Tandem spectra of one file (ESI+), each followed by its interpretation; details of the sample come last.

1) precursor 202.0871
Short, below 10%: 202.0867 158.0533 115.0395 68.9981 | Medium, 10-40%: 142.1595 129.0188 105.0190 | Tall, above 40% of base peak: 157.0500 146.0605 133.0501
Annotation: Formula: undetermined. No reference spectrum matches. RT 519 s.

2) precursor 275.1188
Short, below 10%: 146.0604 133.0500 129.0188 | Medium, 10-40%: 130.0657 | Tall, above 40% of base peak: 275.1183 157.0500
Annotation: Low-mass fragments fit 130.0657 C9H8N+. Formula: undetermined. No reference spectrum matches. RT 527 s.

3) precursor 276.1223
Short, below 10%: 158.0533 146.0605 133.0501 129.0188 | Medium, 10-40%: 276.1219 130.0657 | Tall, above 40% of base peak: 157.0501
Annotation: Ion formula probably C13H19NNaO4+. (p = 0.63). RT 527 s.
Peaks: m/z 129.0188 C5H5O4+; m/z 130.0657 C9H8N+; m/z 133.0501 C5H9O4+; m/z 146.0605 C9H8NO+; m/z 276.1219 precursor

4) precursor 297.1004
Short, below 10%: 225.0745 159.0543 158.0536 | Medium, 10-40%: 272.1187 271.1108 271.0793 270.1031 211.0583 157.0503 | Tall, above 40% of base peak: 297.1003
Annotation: Formula: undetermined. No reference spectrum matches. RT 529 s.

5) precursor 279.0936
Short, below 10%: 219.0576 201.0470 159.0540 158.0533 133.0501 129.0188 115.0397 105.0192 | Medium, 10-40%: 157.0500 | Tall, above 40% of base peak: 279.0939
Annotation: Ion formula probably C18H16OP+. RT 530 s.

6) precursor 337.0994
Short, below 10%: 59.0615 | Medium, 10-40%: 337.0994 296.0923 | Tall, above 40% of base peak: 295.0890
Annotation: Mass differences fit C2H2O to 295.0890. Ranked ion formulas (unconfirmed): C20H18O3P+ (score 0.52, explains 59%); C21H18ClO2+ (score 0.09, explains 59%). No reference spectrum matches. RT 531 s.

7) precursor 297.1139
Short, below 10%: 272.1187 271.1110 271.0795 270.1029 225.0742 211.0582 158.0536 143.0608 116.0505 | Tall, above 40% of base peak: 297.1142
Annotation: Mass differences fit HCN to 270.1029. Low-mass fragments fit 143.0608 C9H7N2+. Formula: undetermined. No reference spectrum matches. RT 532 s.

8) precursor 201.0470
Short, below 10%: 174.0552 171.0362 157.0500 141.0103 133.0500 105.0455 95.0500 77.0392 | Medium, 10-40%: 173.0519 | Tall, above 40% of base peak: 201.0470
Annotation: C12H10OP+; most likely C12H9OP as [M+H]+. No structure assigned. (p = 0.75). RT 538 s.
Structure candidates, most likely first: 0.07 Diphenylphosphinic acid, O=P(O)(c1ccccc1)c1ccccc1 as [M+H-H2O]+; 0.05 O=C1C=CC(=Pc2ccccc2)C=C1 as [M+H]+ (in silico); 0.03 O=P1(c2ccccc2)c2ccccc21 as [M+H]+ (in silico); 0.03 O=c1cccccc1-c1ccccp1 as [M+H]+ (in silico); 0.82 none of these

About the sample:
Organism: Homo sapiens
MS platform: Q Exactive
This injection: material: cultured cells
Data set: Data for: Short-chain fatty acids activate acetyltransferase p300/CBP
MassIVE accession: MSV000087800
